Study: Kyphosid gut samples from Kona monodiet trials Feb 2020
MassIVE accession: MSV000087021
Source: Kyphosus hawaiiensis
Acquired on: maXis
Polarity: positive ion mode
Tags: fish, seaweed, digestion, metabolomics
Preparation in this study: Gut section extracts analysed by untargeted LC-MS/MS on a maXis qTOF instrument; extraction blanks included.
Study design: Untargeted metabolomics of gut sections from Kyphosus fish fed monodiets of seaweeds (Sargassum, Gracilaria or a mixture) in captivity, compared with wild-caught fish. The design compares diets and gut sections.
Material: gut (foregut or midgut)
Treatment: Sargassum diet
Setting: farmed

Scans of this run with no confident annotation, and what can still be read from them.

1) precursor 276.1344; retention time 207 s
strong (>30%): 146.061 [C9H8NO+ (C5H10N2O2 lost)] 188.070 [C11H10NO2+ (C3H8N2O lost)]
medium (5-30%): 110.072 [C5H8N3+ (C9H10O3 lost)] 118.063 132.082 [C9H10N+ (C5H8N2O3 lost)] 142.066 [C10H8N+ (C4H10N2O3 lost)] 144.081 [C10H10N+ (C4H8N2O3 lost)] 147.063 158.085 159.091 [C10H11N2+ (C4H7NO3 lost)] 170.059 [C11H8NO+ (C3H10N2O2 lost)] 189.075
weak (<5%): 120.081 [C8H10N+ (C6H8N2O3 lost)]
Result: [M+H]+ of C14H17N3O3; probably Alanyl-tryptophan, CC(N)C(=O)NC(Cc1c[nH]c2ccccc12)C(=O)O or a near isomer. Class: Carboxylic acids and derivatives. Confidence 0.71.
Structure candidates for C14H17N3O3 [M+H]+, most likely first: Alanyl-tryptophan, CC(N)C(=O)NC(Cc1c[nH]c2ccccc12)C(=O)O 0.71; not listed 0.29

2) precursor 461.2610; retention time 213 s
strong (>30%): 128.106 [C7H14NO+] 132.102 [C6H14NO2+] 173.129 [C8H17N2O2+] 183.114 [C9H15N2O2+] 197.129 [C10H17N2O2+] 203.103 [C8H15N2O4+] 231.098 [C9H15N2O5+] 243.133
medium (5-30%): 86.097 [C5H12N+] 102.056 120.081 [C8H10N+] 140.070 [C7H10NO2+] 168.063 185.093 [C8H13N2O3+] 198.131 201.123 [C9H17N2O3+] 213.088 [C9H13N2O4+] 244.138
Result: C20H37N4O8+; most likely C20H36N4O8 as [M+H]+. No structure assigned. Confidence 0.98.
Structure candidates for C20H36N4O8 [M+H]+, most likely first: CC(C)CC(NC(=O)C(CCC(=O)O)NC(=O)C(NC(=O)C(N)C(C)C)C(C)O)C(=O)O (in silico) 0.09; CCC(C)C(NC(=O)C(CCC(=O)O)NC(=O)C(NC(=O)C(N)C(C)C)C(C)O)C(=O)O (in silico) 0.06; not listed 0.85

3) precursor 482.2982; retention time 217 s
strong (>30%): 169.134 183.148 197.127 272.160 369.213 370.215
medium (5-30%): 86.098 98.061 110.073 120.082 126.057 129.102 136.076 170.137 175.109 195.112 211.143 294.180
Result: Fragments with one fitting formula: 169.134 C9H17N2O+, 136.076 C8H10NO+, 129.102 C6H13N2O+.

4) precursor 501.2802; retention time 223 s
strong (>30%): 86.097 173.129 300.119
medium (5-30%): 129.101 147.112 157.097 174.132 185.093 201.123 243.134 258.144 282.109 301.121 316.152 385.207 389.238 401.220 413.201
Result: Fragments with one fitting formula: 173.129 C8H17N2O2+.

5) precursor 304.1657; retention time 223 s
strong (>30%): 146.060 [C9H8NO+ (C7H14N2O2 lost)] 159.092 [C10H11N2+ (C6H11NO3 lost)] 188.071 [C11H10NO2+ (C5H12N2O lost)]
medium (5-30%): 86.098 110.072 [C5H8N3+ (C11H14O3 lost)] 130.065 [C9H8N+ (C7H14N2O3 lost)] 132.082 [C9H10N+ (C7H12N2O3 lost)] 144.078 170.059 [C11H8NO+ (C5H14N2O2 lost)] 189.074
weak (<5%): 147.063 205.096
Result: [M+H]+ of C16H21N3O3; a weak lead is Val-trp, CC(C)C(N)C(=O)NC(Cc1c[nH]c2ccccc12)C(=O)O or something close to it. Confidence 0.62.
Structure candidates for C16H21N3O3 [M+H]+, most likely first: Val-trp, CC(C)C(N)C(=O)NC(Cc1c[nH]c2ccccc12)C(=O)O 0.62; 2-(2-aminopentanoylamino)-3-(1H-indol-3-yl)propanoic acid, CCCC(N)C(=O)NC(Cc1c[nH]c2ccccc12)C(=O)O 0.07; tryptophylvaline, CC(C)C(NC(=O)C(N)Cc1c[nH]c2ccccc12)C(=O)O 0.04; not listed 0.27

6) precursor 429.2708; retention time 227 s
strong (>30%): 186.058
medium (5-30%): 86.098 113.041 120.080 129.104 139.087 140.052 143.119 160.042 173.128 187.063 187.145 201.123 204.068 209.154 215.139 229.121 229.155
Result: Composition C20H37N4O6+; not identified further. This scan alone may not settle the call.

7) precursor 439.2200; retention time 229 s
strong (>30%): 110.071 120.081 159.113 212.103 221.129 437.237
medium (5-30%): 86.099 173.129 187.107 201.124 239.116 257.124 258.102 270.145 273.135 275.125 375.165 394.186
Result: Fragments with one fitting formula: 159.113 C7H15N2O2+, 120.081 C8H10N+.

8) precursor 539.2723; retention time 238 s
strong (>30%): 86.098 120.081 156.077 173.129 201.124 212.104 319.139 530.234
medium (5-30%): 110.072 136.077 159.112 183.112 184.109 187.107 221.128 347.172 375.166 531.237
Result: Fragments with one fitting formula: 173.129 C8H17N2O2+, 156.077 C6H10N3O2+, 120.081 C8H10N+.

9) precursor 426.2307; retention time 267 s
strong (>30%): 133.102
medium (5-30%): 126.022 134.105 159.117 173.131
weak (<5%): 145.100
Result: Fragments with one fitting formula: 159.117 C12H15+, 133.102 C10H13+.

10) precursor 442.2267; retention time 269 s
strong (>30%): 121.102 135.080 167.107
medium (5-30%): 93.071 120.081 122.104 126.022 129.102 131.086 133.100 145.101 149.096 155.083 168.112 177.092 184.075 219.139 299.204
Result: Fragments with one fitting formula: 167.107 C10H15O2+, 149.096 C10H13O+, 145.101 C11H13+, 135.080 C9H11O+, 131.086 C10H11+, 129.102 C6H13N2O+, 121.102 C9H13+, 120.081 C8H10N+.

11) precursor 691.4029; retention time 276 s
strong (>30%): 120.081 [C8H10N+] 243.134 [C11H19N2O4+] 318.181 [C17H24N3O3+]
medium (5-30%): 86.097 [C5H12N+] 171.112 [C8H15N2O2+] 205.098 [C11H13N2O2+] 215.140 [C10H19N2O3+] 233.165 [C14H21N2O+] 261.153 273.161 [C16H21N2O2+] 319.183 374.228 [C17H32N3O6+] 403.270 431.266 [C23H35N4O4+] 447.223 [C22H31N4O6+] 532.312 [C24H44N4O9+•] 560.309 [C28H42N5O7+ (C6H13NO2 lost)] 691.404 [C34H55N6O9+ precursor]
Result: [M+H]+ of C34H54N6O9; a weak lead is CCC(C)C(N)C(=O)NCC(=O)NC(Cc1ccccc1)C(=O)NC(C(=O)NC(C(=O)NC(CCC(=O)O)C(=O)O)C(C)CC)C(C)CC or something close to it. Confidence 0.52.

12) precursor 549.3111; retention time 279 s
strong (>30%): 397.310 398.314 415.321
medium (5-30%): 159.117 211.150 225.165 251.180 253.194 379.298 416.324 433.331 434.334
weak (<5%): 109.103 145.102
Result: Ion formula probably C27H49O9S+. This ion alone may not settle the call.

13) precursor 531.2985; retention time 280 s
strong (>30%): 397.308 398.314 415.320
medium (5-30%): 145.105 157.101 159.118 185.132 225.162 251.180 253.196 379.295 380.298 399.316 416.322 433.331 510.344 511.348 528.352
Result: Composition C27H47O8S+; not identified further. Much of the strong signal is not assigned to this ion.

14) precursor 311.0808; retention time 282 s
strong (>30%): 108.045 [C6H6NO+] 156.011 [C6H6NO2S+ (C6H9N3O2 lost)] 156.077 [C6H10N3O2+ (C6H5NO2S lost)]
medium (5-30%): 92.051 [C6H6N+] 154.062 [C6H8N3O2+ (C6H7NO2S lost)] 155.068 157.079 173.058 218.024 [C6H8N3O4S+ (C6H7N lost)] 245.104 [C12H13N4O2+ (H2O2S lost)] 311.079 [C12H15N4O4S+ precursor]
weak (<5%): 230.077
Result: [M+H]+ of C12H14N4O4S, probably Sulfadimethoxine, COc1cc(NS(=O)(=O)c2ccc(N)cc2)nc(OC)n1. Confidence 0.79.
Structure candidates for C12H14N4O4S [M+H]+, most likely first: Sulfadimethoxine, COc1cc(NS(=O)(=O)c2ccc(N)cc2)nc(OC)n1 0.79; sulphamoprine, COc1cc(OC)nc(NS(=O)(=O)c2ccc(N)cc2)n1 0.09; Sulfadoxine, COc1ncnc(NS(=O)(=O)c2ccc(N)cc2)c1OC 0.05; not listed 0.07

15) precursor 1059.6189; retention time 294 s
strong (>30%): 494.293 [C27H44NO5S+]
medium (5-30%): 156.030 399.331 [C24H47O2S+] 492.281 495.292 496.299 512.303 [C31H46NOS2+] 530.313
weak (<5%): 513.304
Result: Ion formula probably C54H95N2O14S2+. Class: Steroids and steroid derivatives. Confidence 0.75.
Structure candidates for C27H47NO7S [2M+H]+, most likely first: CC(CCC(=O)NC(CO)CS(=O)(=O)O)C1CCC2C3CCC4CC(O)CCC4(C)C3CC(O)C12C 0.11; CC(CCC(=O)NC(CO)CS(=O)(=O)O)C1CCC2C3C(O)CC4CC(O)CCC4(C)C3CCC12C (in silico) 0.10; CC(CCC(=O)N(C)CCS(=O)(=O)O)C1CCC2C3C(O)C(O)C4CC(O)CCC4(C)C3CCC12C 0.06; CC(CCC(=O)NCC(O)CS(=O)(=O)O)C1CCC2C3C(O)CC4CC(O)CCC4(C)C3CCC12C (in silico) 0.04; not listed 0.69

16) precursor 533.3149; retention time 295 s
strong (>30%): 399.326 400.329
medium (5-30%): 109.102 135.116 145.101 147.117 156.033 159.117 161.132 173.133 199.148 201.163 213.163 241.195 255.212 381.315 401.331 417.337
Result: Composition C27H49O8S+; not identified further.

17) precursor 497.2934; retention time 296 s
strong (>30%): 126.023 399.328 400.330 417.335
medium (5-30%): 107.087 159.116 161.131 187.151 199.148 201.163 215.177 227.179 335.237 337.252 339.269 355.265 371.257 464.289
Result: Composition C27H45O6S+; not identified further.

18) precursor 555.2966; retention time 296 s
strong (>30%): 457.329 [C27H46NaO4+ (H2O4S lost)] 475.339 [C27H48NaO5+ (SO3 lost)] 476.344 538.375
medium (5-30%): 178.013 439.319 458.333 477.346 539.382
weak (<5%): 421.307 440.323
Result: [M+Na]+ of C27H48O8S; a weak lead is 5b-Cyprinol sulfate, CC(CCCC(CO)COS(=O)(=O)O)C1CCC2C3C(O)CC4CC(O)CCC4(C)C3CC(O)C12C or something close to it. Class: Steroids and steroid derivatives. Confidence 0.51.

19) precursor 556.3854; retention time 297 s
strong (>30%): 538.374 [C30H52NO7+ (H2O lost)] 539.377 556.385 [C30H54NO8+ precursor]
medium (5-30%): 303.232 [C20H31O2+] 540.380
weak (<5%): 236.150 [C10H22NO5+]
Result: Ion formula probably C30H54NO8+. Confidence 0.69.

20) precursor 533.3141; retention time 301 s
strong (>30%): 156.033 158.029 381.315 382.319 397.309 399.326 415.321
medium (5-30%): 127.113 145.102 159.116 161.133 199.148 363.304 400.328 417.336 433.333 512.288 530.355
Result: C27H49O8S+; most likely C27H48O8S as [M+H]+. No structure assigned.

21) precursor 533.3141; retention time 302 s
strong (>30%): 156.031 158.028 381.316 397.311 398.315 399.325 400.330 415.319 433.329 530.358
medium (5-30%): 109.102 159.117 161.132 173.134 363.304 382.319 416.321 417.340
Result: Composition C27H49O8S+; not identified further. This scan alone may not settle the call.

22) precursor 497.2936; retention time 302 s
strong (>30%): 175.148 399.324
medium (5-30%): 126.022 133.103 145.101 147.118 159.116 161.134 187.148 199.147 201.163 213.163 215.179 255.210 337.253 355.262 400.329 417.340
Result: Composition C27H45O6S+; not identified further.

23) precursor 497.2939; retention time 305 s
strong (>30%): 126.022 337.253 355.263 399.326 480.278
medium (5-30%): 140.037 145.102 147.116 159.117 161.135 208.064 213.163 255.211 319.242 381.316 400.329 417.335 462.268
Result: Composition C27H45O6S+; not identified further.

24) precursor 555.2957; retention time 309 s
strong (>30%): 457.329 [C27H46NaO4+ (H2O4S lost)] 473.323 [C27H46NaO5+ (H2O3S lost)] 475.339 [C27H48NaO5+ (SO3 lost)]
medium (5-30%): 178.014 439.321 [C24H48NaO3S+ (C3O5 lost)] 458.334 474.325 476.342 477.343 516.277 534.289 535.288 540.356
weak (<5%): 236.149 459.335 553.295
Result: [M+Na]+ of C27H48O8S; a weak lead is CC(CCCC(C)(O)COS(=O)(=O)O)C1CCC2C3C(O)CC4CC(O)CCC4(C)C3CC(O)C12C or something close to it. Class: Steroids and steroid derivatives. Confidence 0.69.

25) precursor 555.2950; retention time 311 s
strong (>30%): 473.324 [C27H46NaO5+ (H2O3S lost)] 474.327 475.339 [C27H48NaO5+ (SO3 lost)]
medium (5-30%): 457.329 [C27H46NaO4+ (H2O4S lost)] 458.333 476.341 540.352
weak (<5%): 178.014 439.321 455.312
Result: [M+Na]+ of C27H48O8S; probably CC(CCCC(C)(O)COS(=O)(=O)O)C1CCC2C3C(O)CC4CC(O)CCC4(C)C3CC(O)C12C or a near isomer. Confidence 0.70.
